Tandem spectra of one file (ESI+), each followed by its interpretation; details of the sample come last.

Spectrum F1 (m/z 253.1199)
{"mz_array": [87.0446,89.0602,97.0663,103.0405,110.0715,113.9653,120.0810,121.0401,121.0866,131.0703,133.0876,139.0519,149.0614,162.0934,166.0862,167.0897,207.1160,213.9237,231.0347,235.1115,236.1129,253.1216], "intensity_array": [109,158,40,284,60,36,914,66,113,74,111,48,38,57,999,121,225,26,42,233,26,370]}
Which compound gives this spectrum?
Low-mass fragments fit 131.0703 C6H11O3+, 120.0810 C8H10N+, 89.0602 C4H9O2+, 87.0446 C4H7O2+. Often a marker: 120.0810 (phenylalanine immonium), 89.0602 (polyethylene glycol unit); isomers are possible. RT = 48 s

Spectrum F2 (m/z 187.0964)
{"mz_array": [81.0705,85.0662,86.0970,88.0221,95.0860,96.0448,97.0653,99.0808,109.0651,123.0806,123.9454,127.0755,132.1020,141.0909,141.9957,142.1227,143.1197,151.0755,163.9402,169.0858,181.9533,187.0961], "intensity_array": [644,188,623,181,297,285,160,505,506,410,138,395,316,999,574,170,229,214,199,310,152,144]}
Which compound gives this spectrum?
Precursor loses H2O to 169.0858, 2 H2O to 151.0755, CH2O2 to 141.0909, C2H4O2 to 127.0755. Low-mass fragments fit 127.0755 C7H11O2+, 109.0651 C7H9O+, 99.0808 C6H11O+, 97.0653 C6H9O+, 95.0860 C7H11+, 81.0705 C6H9+. RT = 49 s

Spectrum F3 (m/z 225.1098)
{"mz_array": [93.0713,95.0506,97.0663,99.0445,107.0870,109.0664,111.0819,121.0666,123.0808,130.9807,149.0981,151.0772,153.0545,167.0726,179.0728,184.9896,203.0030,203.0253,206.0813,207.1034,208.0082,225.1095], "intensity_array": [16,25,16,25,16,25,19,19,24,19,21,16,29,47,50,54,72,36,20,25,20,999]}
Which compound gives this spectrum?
Ion formula probably C10H18NaO4+. A better scan would help confirm this. RT = 49 s

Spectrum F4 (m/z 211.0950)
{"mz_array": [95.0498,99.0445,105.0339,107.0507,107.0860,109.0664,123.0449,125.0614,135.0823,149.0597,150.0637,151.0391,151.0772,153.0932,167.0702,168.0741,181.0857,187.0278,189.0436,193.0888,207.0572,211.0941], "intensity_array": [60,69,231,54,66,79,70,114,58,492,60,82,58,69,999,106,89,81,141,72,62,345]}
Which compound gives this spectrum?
Ion formula probably C9H16NaO4+. A better scan would help confirm this. RT = 50 s

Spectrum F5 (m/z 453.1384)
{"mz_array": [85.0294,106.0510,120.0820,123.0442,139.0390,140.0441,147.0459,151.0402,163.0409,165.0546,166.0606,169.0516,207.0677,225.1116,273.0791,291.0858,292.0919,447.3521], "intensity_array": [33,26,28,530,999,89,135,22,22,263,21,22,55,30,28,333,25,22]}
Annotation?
Tentatively Catechin 7-O-glucopyranoside, OCC1OC(Oc2cc(O)c3c(c2)OC(c2ccc(O)c(O)c2)C(O)C3)C(O)C(O)C1O or a related isomer (C21H24O11, [M+H]+). Likely class: Flavonoids. (p = 0.50). RT = 50 s.
Ranked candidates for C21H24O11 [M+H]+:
  Catechin 7-O-glucopyranoside, OCC1OC(Oc2cc(O)c3c(c2)OC(c2ccc(O)c(O)c2)C(O)C3)C(O)C(O)C1O 0.50
  Catechin-5-O-glucoside, OCC1OC(Oc2cc(O)cc3c2CC(O)C(c2ccc(O)c(O)c2)O3)C(O)C(O)C1O 0.17
  Catechin 4'-O-glucopyranoside, OCC1OC(Oc2ccc(C3Oc4cc(O)cc(O)c4CC3O)cc2O)C(O)C(O)C1O 0.07
  Catechin 3'-glucoside, OCC1OC(Oc2cc(C3Oc4cc(O)cc(O)c4CC3O)ccc2O)C(O)C(O)C1O 0.05
  none of these 0.21
Peaks:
  123.0442 C7H7O2+
  139.0390 C7H7O3+
  165.0546 C9H9O3+
  291.0858 C15H15O6+

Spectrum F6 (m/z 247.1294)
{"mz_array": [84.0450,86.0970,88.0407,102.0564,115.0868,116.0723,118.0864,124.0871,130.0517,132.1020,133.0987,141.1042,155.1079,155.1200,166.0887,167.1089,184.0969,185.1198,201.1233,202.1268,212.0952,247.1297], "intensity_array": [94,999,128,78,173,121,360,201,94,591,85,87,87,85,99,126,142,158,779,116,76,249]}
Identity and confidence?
Likely formula C10H18N2O5 ([M+H]+, ion C10H19N2O5+). Likely class: Carboxylic acids and derivatives. (p = 0.98). RT = 50 s.
Ranked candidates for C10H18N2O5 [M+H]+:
  aspartylleucine, CC(C)CC(NC(=O)C(N)CC(=O)O)C(=O)O 0.30
  Asp-Ile, CCC(C)C(NC(=O)C(N)CC(=O)O)C(=O)O 0.23
  none of these 0.47
Peaks:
  84.0450 C4H6NO+
  86.0970 C5H12N+
  115.0868 C5H11N2O+
  118.0864 C5H12NO2+
  132.1020 C6H14NO2+
  184.0969 C9H14NO3+ (CH5NO2 lost)
  201.1233 C9H17N2O3+ (CH2O2 lost)
  247.1297 C10H19N2O5+ precursor

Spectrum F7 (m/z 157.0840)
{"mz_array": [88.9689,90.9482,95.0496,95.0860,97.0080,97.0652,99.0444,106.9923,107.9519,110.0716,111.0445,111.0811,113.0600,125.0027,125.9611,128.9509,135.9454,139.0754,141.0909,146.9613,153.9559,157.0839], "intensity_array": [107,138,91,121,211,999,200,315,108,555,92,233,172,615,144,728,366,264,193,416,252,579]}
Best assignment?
Ion formula probably C6H14NaO3+. This spectrum alone may not be enough to confirm it. Much of the strong signal is not assigned to this ion. RT = 50 s

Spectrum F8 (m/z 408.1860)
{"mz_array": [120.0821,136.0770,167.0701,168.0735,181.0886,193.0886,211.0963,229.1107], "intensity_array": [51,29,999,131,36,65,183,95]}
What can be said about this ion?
Tentatively COc1cc(CC(O)CO)cc(OC)c1OC1OC(CO)C(O)C(O)C1O or a related isomer (C17H26O10, [M+NH4]+). (p = 0.53). RT = 51 s.
Ranked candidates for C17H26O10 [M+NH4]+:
  COc1cc(CC(O)CO)cc(OC)c1OC1OC(CO)C(O)C(O)C1O 0.53
  Todatriol glucoside, COc1cc(CC(O)COC2OC(CO)C(O)C(O)C2O)cc(O)c1OC 0.10
  COc1cc(CC(O)COC2OC(CO)C(O)C(O)C2O)cc(OC)c1O 0.06
  none of these 0.31
Peaks:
  167.0701 C9H11O3+
  211.0963 C11H15O4+

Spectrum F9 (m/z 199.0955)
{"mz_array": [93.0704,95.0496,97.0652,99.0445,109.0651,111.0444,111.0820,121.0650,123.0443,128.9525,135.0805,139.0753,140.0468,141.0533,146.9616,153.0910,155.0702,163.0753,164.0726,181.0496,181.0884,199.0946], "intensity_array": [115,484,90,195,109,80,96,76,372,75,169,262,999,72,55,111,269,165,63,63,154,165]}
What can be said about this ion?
Likely formula C10H14O4 ([M+H]+, ion C10H15O4+). A better scan would help confirm this. (p = 0.74). RT = 51 s.
Peaks:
  93.0704 C7H9+
  95.0496 C6H7O+
  97.0652 C6H9O+
  99.0445 C5H7O2+
  109.0651 C7H9O+ (C3H6O3 lost)
  111.0444 C6H7O2+ (C4H8O2 lost)
  121.0650 C8H9O+ (C2H6O3 lost)
  123.0443 C7H7O2+ (C3H8O2 lost)
  135.0805 C9H11O+ (CH2O2 + H2O lost)
  139.0753 C8H11O2+ (C2H4O2 lost)
  140.0468 C7H8O3+•
  153.0910 C9H13O2+ (CH2O2 lost)
  155.0702 C8H11O3+ (C2H4O lost)
  163.0753 C10H11O2+ (2 H2O lost)
  199.0946 C10H15O4+ precursor

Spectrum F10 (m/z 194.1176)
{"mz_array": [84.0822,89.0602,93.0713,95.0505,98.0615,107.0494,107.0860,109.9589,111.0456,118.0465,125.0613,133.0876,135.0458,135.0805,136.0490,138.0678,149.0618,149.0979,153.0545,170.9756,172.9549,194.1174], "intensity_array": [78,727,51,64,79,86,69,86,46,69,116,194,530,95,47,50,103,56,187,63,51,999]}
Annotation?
Composition C11H16NO2+; not identified further. RT = 52 s

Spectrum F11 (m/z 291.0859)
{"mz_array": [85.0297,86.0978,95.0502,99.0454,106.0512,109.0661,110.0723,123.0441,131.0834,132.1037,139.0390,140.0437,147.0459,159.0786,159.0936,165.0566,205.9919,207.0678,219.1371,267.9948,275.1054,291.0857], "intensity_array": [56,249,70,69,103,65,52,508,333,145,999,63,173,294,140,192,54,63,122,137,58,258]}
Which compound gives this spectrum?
Low-mass fragments fit 139.0390 C7H7O3+, 123.0441 C7H7O2+. RT = 52 s

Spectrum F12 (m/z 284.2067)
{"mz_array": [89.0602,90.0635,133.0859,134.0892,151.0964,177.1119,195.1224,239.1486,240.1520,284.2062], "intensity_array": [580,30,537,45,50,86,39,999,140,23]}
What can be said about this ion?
[M+NH4]+ of C12H26O6; best candidate, uncertain: 3,6,9,12,15-Pentaoxaheptadecan-1-ol, CCOCCOCCOCCOCCOCCO. Likely class: Organooxygen compounds. (p = 0.55). RT = 54 s.
Ranked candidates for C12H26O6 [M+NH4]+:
  3,6,9,12,15-Pentaoxaheptadecan-1-ol, CCOCCOCCOCCOCCOCCO 0.55
  none of these 0.45
Peaks:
  89.0602 C4H9O2+
  133.0859 C6H13O3+
  151.0964 C6H15O4+
  239.1486 C10H23O6+ (C2H7N lost)
  284.2062 C12H30NO6+ precursor

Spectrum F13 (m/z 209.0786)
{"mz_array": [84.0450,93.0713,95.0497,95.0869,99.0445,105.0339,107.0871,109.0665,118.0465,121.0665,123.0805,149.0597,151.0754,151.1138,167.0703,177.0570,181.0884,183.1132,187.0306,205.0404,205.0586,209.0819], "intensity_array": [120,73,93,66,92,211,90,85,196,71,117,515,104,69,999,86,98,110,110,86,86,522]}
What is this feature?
Low-mass fragments fit 99.0445 C5H7O2+, 95.0497 C6H7O+, 84.0450 C4H6NO+. RT = 55 s

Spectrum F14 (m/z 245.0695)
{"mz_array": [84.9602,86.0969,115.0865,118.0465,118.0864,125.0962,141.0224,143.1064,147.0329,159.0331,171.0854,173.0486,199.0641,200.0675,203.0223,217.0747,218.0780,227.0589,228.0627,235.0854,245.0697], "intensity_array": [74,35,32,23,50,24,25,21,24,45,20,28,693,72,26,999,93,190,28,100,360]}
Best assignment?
Reads as metal adduct ion. (p = 0.85). RT = 56 s

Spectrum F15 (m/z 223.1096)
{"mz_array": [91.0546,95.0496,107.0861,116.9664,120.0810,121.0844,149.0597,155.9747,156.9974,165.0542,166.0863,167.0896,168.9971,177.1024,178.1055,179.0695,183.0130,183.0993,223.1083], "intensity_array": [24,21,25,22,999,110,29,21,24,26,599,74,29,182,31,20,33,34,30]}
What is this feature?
Tentatively Glycyl-phenylalanine, NCC(=O)NC(Cc1ccccc1)C(=O)O or a related isomer (C11H14N2O3, [M+H]+). (p = 0.52). RT = 56 s.
Ranked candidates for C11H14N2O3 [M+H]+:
  Glycyl-phenylalanine, NCC(=O)NC(Cc1ccccc1)C(=O)O 0.11
  none of these 0.89
Peaks:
  120.0810 C8H10N+
  166.0863 C9H12NO2+ (C2H3NO lost)
  177.1024 C10H13N2O+ (CH2O2 lost)
  223.1083 C11H15N2O3+ precursor

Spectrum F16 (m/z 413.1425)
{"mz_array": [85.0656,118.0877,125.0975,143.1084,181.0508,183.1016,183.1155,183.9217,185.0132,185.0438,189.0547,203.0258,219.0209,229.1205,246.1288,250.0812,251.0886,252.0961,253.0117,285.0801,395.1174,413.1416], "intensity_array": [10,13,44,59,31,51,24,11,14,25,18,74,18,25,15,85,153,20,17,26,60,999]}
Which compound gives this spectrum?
Ion formula probably C17H26NaO10+. (p = 0.51). RT = 56 s.
Ranked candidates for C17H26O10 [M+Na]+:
  COc1cc(CC(O)CO)cc(OC)c1OC1OC(CO)C(O)C(O)C1O 0.15
  none of these 0.85
Peaks:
  85.0656 C5H9O+
  183.1016 C10H15O3+
  185.0438 C8H9O5+
  189.0547 C11H9O3+
  229.1205 C13H18NaO2+
  250.0812 C11H15NaO5+•
  251.0886 C11H16NaO5+
  413.1416 C17H26NaO10+ precursor

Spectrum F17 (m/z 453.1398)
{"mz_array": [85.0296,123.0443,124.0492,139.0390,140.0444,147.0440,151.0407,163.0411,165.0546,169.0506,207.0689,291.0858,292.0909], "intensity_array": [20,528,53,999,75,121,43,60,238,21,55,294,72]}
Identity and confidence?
Tentatively Catechin 7-O-glucopyranoside, OCC1OC(Oc2cc(O)c3c(c2)OC(c2ccc(O)c(O)c2)C(O)C3)C(O)C(O)C1O or a related isomer (C21H24O11, [M+H]+). Likely class: Flavonoids. (p = 0.50). RT = 57 s.
Ranked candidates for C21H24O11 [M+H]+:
  Catechin 7-O-glucopyranoside, OCC1OC(Oc2cc(O)c3c(c2)OC(c2ccc(O)c(O)c2)C(O)C3)C(O)C(O)C1O 0.50
  Catechin-5-O-glucoside, OCC1OC(Oc2cc(O)cc3c2CC(O)C(c2ccc(O)c(O)c2)O3)C(O)C(O)C1O 0.17
  Catechin 4'-O-glucopyranoside, OCC1OC(Oc2ccc(C3Oc4cc(O)cc(O)c4CC3O)cc2O)C(O)C(O)C1O 0.07
  Catechin 3'-glucoside, OCC1OC(Oc2cc(C3Oc4cc(O)cc(O)c4CC3O)ccc2O)C(O)C(O)C1O 0.05
  none of these 0.21
Peaks:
  123.0443 C7H7O2+
  139.0390 C7H7O3+
  147.0440 C9H7O2+
  165.0546 C9H9O3+
  291.0858 C15H15O6+

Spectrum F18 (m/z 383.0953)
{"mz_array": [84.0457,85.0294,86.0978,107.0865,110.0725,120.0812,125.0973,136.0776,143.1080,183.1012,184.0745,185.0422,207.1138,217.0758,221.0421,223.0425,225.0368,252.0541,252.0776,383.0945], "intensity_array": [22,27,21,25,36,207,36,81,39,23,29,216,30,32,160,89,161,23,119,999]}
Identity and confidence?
Precursor loses C6H10O5 to 221.0421. Low-mass fragments fit 120.0812 C8H10N+. Often a marker: 120.0812 (phenylalanine immonium); isomers are possible. RT = 58 s

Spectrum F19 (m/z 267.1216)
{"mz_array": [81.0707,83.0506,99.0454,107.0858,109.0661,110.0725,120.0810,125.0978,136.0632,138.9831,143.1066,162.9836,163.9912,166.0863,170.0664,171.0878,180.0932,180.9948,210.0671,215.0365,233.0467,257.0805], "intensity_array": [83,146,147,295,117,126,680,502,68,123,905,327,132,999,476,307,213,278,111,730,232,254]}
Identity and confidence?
Low-mass fragments fit 171.0878 C6H11N4O2+, 120.0810 C8H10N+, 107.0858 C8H11+, 81.0707 C6H9+. Often a marker: 120.0810 (phenylalanine immonium); isomers are possible. RT = 59 s

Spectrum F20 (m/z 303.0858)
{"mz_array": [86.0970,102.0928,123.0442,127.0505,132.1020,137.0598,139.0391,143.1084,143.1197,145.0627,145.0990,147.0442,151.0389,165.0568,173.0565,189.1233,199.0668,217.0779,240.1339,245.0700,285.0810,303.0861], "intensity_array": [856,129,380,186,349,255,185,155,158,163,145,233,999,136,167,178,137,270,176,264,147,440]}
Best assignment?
Low-mass fragments fit 139.0391 C7H7O3+, 132.1020 C6H14NO2+, 127.0505 C5H7N2O2+, 123.0442 C7H7O2+, 86.0970 C5H12N+. Often a marker: 86.0970 (leucine or isoleucine immonium); isomers are possible. RT = 59 s

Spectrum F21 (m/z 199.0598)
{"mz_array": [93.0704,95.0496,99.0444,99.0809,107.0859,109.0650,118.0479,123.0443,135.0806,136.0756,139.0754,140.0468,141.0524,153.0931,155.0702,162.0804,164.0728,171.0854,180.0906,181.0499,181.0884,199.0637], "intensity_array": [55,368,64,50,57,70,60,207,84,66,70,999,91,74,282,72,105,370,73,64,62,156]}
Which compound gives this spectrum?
Tentatively Syringic acid, COc1cc(C(=O)O)cc(OC)c1O or a related isomer (C9H10O5, [M+H]+). Likely class: Benzene and substituted derivatives. (p = 0.53). RT = 61 s.
Ranked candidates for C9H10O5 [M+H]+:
  Syringic acid, COc1cc(C(=O)O)cc(OC)c1O 0.33
  3-Hydroxy-4,5-dimethoxybenzoic acid, COc1cc(C(=O)O)cc(O)c1OC 0.16
  none of these 0.51
Peaks:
  93.0704 C7H9+
  95.0496 C6H7O+
  99.0444 C5H7O2+
  99.0809 C6H11O+ (C3O4 lost)
  109.0650 C7H9O+ (C2H2O4 lost)
  123.0443 C7H7O2+ (C2H4O3 lost)
  140.0468 C7H8O3+•
  155.0702 C8H11O3+ (CO2 lost)
  181.0499 C9H9O4+ (H2O lost)

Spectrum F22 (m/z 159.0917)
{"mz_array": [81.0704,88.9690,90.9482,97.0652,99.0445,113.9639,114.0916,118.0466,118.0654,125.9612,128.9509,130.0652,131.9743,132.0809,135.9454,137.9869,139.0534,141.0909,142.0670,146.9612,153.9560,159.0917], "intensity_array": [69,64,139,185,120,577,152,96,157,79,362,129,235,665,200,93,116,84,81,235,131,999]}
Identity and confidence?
Likely formula C10H10N2 ([M+H]+, ion C10H11N2+). Much of the strong signal is not assigned to this ion. RT = 61 s

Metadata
Listed for the study as a whole: Homo sapiens, environmental samples
Mass spectrometer: Orbitrap (Q-Exactive)
Preparation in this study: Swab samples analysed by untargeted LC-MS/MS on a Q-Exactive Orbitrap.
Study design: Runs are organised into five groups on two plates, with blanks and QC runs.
This injection: material: swab
